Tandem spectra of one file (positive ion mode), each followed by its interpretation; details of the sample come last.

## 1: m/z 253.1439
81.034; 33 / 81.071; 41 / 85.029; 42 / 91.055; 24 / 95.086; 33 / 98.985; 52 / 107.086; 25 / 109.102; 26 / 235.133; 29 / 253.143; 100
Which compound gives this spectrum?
Losses from the precursor: H2O to 235.133, C6H10O4 to 107.086. Small ions: 109.102 C8H13+, 107.086 C8H11+, 95.086 C7H11+, 91.055 C7H7+, 85.029 C4H5O2+, 81.071 C6H9+, 81.034 C5H5O+. Observed at 13.6 min.

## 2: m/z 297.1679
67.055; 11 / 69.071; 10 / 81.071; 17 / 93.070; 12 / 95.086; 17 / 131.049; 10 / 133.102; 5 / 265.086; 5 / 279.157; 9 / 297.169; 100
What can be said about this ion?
Tentative composition C14H26NaO5+. This spectrum alone may not be enough to confirm it. Observed at 13.6 min.
Peak formulas, by exact mass: 67.055 C5H7+; 69.071 C5H9+; 81.071 C6H9+; 93.070 C7H9+; 95.086 C7H11+; 131.049 C9H7O+ (C5H19NaO4 lost); 133.102 C10H13+ (C4H13NaO5 lost); 297.169 C14H26NaO5+ (precursor)

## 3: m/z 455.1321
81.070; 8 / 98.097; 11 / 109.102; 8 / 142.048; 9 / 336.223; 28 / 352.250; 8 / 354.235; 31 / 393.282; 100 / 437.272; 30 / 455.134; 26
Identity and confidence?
Small ions: 109.102 C8H13+, 98.097 C6H12N+, 81.070 C6H9+. Observed at 13.7 min.

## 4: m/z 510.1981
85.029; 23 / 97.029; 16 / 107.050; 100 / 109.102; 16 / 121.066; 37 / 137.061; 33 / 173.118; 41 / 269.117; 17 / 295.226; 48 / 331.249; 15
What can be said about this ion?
Likely formula C24H28O11 ([M+NH4]+, ion C24H32NO11+). Observed at 13.7 min.
Peak formulas, by exact mass: 85.029 C4H5O2+; 97.029 C5H5O2+; 107.050 C7H7O+; 109.102 C8H13+; 121.066 C8H9O+; 137.061 C8H9O2+; 173.118 C9H17O3+

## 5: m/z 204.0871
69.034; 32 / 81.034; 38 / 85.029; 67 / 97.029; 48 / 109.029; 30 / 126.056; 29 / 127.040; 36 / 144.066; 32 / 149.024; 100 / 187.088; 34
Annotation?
Composition C8H14NO5+; not identified further. Observed at 13.8 min.
Peak formulas, by exact mass: 69.034 C4H5O+ (C4H9NO4 lost); 81.034 C5H5O+ (C3H9NO4 lost); 85.029 C4H5O2+ (C4H9NO3 lost); 97.029 C5H5O2+ (C3H9NO3 lost); 109.029 C6H5O2+ (C2H9NO3 lost); 126.056 C6H8NO2+ (C2H6O3 lost); 127.040 C6H7O3+ (C2H7NO2 lost); 144.066 C6H10NO3+ (C2H4O2 lost)

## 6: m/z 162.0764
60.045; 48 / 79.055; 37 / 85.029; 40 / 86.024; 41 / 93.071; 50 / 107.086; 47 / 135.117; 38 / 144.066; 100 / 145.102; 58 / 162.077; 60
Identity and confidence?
Composition C6H12NO4+; not identified further. Observed at 13.8 min.

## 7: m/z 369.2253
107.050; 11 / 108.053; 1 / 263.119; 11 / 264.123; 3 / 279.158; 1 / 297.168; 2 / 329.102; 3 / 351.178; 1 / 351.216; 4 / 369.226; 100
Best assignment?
Tentative composition C18H34NaO6+. Another ion of the same compound would help confirm this. Observed at 14.0 min.

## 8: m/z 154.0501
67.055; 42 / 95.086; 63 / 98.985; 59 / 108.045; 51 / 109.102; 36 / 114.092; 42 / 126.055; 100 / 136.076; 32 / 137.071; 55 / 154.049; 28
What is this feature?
Likely formula C7H7NO3 ([M+H]+, ion C7H8NO3+). Much of the strong signal is not assigned to this ion. Observed at 14.1 min.

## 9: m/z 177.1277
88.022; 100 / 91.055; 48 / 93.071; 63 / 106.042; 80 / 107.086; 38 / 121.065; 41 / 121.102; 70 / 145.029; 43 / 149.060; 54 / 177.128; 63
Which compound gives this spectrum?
Composition C12H17O+; not identified further. Observed at 14.1 min.
Peak formulas, by exact mass: 91.055 C7H7+ (C5H10O lost); 93.071 C7H9+ (C5H8O lost); 106.042 C7H6O+•; 107.086 C8H11+ (C4H6O lost); 121.065 C8H9O+ (C4H8 lost); 121.102 C9H13+ (C3H4O lost); 177.128 C12H17O+ (precursor)

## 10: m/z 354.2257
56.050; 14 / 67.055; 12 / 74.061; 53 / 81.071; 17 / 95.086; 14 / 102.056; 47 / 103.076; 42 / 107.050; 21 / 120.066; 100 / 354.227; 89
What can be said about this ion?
Small ions: 120.066 C4H10NO3+, 107.050 C7H7O+, 103.076 C5H11O2+, 102.056 C4H8NO2+, 95.086 C7H11+, 81.071 C6H9+, 74.061 C3H8NO+, 67.055 C5H7+, 56.050 C3H6N+. Ranked ion formulas (unconfirmed): C17H31F3NO3+ (88% of fragment height). Observed at 14.2 min.

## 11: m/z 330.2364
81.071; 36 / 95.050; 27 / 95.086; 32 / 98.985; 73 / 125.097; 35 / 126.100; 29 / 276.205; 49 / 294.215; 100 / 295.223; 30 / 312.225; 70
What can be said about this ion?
Composition C18H33O5+; not identified further. What was isolated is the M+1 isotope of that ion. Observed at 14.2 min.

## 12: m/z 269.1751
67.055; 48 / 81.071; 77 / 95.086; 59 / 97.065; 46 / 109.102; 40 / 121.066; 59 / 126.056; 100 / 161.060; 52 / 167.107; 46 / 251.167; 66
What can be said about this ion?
Composition C15H25O4+; not identified further. Observed at 14.2 min.
Peak formulas, by exact mass: 67.055 C5H7+; 81.071 C6H9+ (C9H16O4 lost); 95.086 C7H11+ (C8H14O4 lost); 97.065 C6H9O+ (C9H16O3 lost); 109.102 C8H13+ (C7H12O4 lost); 121.066 C8H9O+ (C7H16O3 lost); 167.107 C10H15O2+ (C5H10O2 lost); 251.167 C15H23O3+ (H2O lost)

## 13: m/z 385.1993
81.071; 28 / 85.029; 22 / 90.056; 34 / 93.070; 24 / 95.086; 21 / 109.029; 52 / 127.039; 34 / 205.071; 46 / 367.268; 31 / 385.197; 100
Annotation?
Small ions: 127.039 C6H7O3+, 109.029 C6H5O2+, 95.086 C7H11+, 93.070 C7H9+, 90.056 C3H8NO2+, 85.029 C4H5O2+, 81.071 C6H9+. Observed at 14.3 min.

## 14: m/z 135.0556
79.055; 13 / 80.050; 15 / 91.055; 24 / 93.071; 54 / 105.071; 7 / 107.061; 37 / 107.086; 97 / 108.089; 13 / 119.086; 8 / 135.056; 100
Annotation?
Likely formula C7H6N2O ([M+H]+, ion C7H7N2O+). Observed at 14.3 min.

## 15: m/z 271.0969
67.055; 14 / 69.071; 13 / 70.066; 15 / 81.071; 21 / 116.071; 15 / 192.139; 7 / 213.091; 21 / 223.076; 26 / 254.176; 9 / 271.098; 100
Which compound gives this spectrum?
Small ions: 116.071 C5H10NO2+, 81.071 C6H9+, 70.066 C4H8N+, 69.071 C5H9+, 67.055 C5H7+. Observed at 14.3 min.

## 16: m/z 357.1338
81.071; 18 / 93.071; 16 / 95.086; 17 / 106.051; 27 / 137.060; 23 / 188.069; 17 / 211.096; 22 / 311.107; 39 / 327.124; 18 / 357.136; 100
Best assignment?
Losses from the precursor: CH2O to 327.124. Small ions: 137.060 C8H9O2+, 106.051 C3H8NO3+, 95.086 C7H11+, 93.071 C7H9+, 81.071 C6H9+. Observed at 14.4 min.

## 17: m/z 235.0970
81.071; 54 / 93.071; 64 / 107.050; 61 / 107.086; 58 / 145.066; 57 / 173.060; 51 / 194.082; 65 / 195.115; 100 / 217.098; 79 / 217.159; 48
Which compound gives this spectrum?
Tentative composition C13H15O4+. Observed at 14.6 min.
Peak formulas, by exact mass: 81.071 C6H9+ (C7H6O4 lost); 93.071 C7H9+ (C6H6O4 lost); 107.050 C7H7O+ (C6H8O3 lost); 107.086 C8H11+ (C5H4O4 lost); 145.066 C10H9O+ (C3H6O3 lost); 173.060 C11H9O2+ (C2H6O2 lost)

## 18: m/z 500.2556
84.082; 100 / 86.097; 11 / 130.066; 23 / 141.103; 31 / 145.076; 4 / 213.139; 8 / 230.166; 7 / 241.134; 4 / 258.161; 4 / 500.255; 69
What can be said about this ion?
Small ions: 141.103 C7H13N2O+, 130.066 C9H8N+, 86.097 C5H12N+, 84.082 C5H10N+. Ranked ion formulas (unconfirmed): C30H34N3O4+ (72% of fragment height). Observed at 14.7 min.

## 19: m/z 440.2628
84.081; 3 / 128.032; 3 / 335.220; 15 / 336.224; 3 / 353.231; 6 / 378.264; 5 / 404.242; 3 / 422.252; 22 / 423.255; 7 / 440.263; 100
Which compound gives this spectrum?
Likely formula C21H39NO7 ([M+Na]+, ion C21H39NNaO7+). Observed at 14.8 min.

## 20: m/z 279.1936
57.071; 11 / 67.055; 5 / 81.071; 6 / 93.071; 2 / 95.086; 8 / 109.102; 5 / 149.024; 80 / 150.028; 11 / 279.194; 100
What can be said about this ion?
Small ions: 109.102 C8H13+, 95.086 C7H11+, 81.071 C6H9+, 67.055 C5H7+. Ranked ion formulas (unconfirmed): C15H28NaO3+ (69% of fragment height). Observed at 14.8 min.

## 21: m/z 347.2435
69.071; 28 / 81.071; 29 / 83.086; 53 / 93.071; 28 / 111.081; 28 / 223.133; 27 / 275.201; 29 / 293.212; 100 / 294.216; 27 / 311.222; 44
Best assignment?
Likely formula C18H34O6 ([M+H]+, ion C18H35O6+). Observed at 14.9 min.
Peak formulas, by exact mass: 69.071 C5H9+; 81.071 C6H9+; 83.086 C6H11+; 93.071 C7H9+; 111.081 C7H11O+; 275.201 C18H27O2+ (H8O4 lost)

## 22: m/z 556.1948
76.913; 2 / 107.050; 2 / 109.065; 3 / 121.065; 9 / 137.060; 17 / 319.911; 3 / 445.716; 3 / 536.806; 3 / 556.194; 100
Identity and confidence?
Small ions: 109.065 C7H9O+, 107.050 C7H7O+. Observed at 15.0 min.

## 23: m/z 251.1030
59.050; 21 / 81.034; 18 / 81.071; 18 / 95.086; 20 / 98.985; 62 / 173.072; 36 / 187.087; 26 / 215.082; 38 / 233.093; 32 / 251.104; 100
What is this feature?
Tentative composition C12H15N2O4+. Observed at 15.0 min.
Candidates for C12H14N2O4 [M+H]+, with the chance of each: 2-(furan-2-yl)-5-(2S,3S,4-trihydroxybutyl)pyrazine, OCC(O)C(O)Cc1cnc(-c2ccco2)cn1, p=10%; 2-(furan-2-yl)-6-(2S,3S,4-trihydroxybutyl)pyrazine, OCC(O)C(O)Cc1cncc(-c2ccco2)n1, p=10%; not listed, p=80%
Peak formulas, by exact mass: 59.050 C3H7O+ (C9H8N2O3 lost); 81.034 C5H5O+ (C7H10N2O3 lost); 81.071 C6H9+ (C6H6N2O4 lost); 95.086 C7H11+ (C5H4N2O4 lost); 173.072 C10H9N2O+ (C2H6O3 lost); 187.087 C11H11N2O+ (CH2O2 + H2O lost); 215.082 C12H11N2O2+ (2 H2O lost); 233.093 C12H13N2O3+ (H2O lost); 251.104 C12H15N2O4+ (precursor)

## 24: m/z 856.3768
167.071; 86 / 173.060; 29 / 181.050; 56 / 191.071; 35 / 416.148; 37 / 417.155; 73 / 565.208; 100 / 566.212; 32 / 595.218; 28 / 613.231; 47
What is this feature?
Composition C44H58NO16+; not identified further. Observed at 15.1 min.
Peak formulas, by exact mass: 167.071 C9H11O3+; 173.060 C11H9O2+; 181.050 C9H9O4+; 191.071 C11H11O3+; 416.148 C22H24O8+•; 613.231 C32H37O12+

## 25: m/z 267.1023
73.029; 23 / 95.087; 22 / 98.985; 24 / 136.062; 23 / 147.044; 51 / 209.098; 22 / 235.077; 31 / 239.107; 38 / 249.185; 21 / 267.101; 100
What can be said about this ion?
Losses from the precursor: CO to 239.107, CH4O to 235.077. Ranked ion formulas (unconfirmed): C17H15O3+ (56% of fragment height). Under C17H15O3+: main product ions: 239.107 C16H15O2+, 235.077 C16H11O2+, 209.098 C15H13O+, 147.044 C9H7O2+, 73.029 C3H5O2+. Observed at 15.3 min.

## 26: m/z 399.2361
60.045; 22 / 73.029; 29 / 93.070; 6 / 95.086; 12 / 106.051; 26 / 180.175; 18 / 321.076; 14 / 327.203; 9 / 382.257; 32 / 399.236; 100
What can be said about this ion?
Tentative composition C19H36NaO7+. Another ion of the same compound would help confirm this. Observed at 15.4 min.

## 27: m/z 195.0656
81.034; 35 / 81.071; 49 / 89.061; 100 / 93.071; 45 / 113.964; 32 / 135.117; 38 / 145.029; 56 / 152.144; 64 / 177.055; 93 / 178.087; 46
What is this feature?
Composition C10H11O4+; not identified further. Observed at 15.5 min.

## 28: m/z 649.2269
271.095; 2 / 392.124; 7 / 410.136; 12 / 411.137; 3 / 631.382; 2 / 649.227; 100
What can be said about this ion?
Ranked ion formulas (unconfirmed): C28H42O15P+ (86% of fragment height). Observed at 15.5 min.

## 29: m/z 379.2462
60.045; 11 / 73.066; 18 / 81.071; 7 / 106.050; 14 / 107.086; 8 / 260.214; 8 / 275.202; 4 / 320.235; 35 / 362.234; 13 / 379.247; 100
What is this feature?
Tentative composition C20H36NaO5+. Observed at 15.6 min.
Candidates for C20H36O5 [M+Na]+, with the chance of each: PGF1alpha (LMFA03010137), CCCCCC(O)C=CC1C(O)CC(O)C1CCCCCCC(=O)O, p=21%; not listed, p=79%
Peak formulas, by exact mass: 73.066 C4H9O+; 81.071 C6H9+; 107.086 C8H11+; 275.202 C18H27O2+ (C2H9NaO3 lost); 379.247 C20H36NaO5+ (precursor)

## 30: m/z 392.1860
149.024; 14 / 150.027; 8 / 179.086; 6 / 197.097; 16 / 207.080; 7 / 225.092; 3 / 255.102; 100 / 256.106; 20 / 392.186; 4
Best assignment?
Small ions: 149.024 C8H5O3+. Ranked ion formulas (unconfirmed): C16H30N3O6S+ (77% of fragment height). Observed at 15.7 min.

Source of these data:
Organism: Cyrtopodium glutiniferum
Instrument: Q Exactive Plus
Preparation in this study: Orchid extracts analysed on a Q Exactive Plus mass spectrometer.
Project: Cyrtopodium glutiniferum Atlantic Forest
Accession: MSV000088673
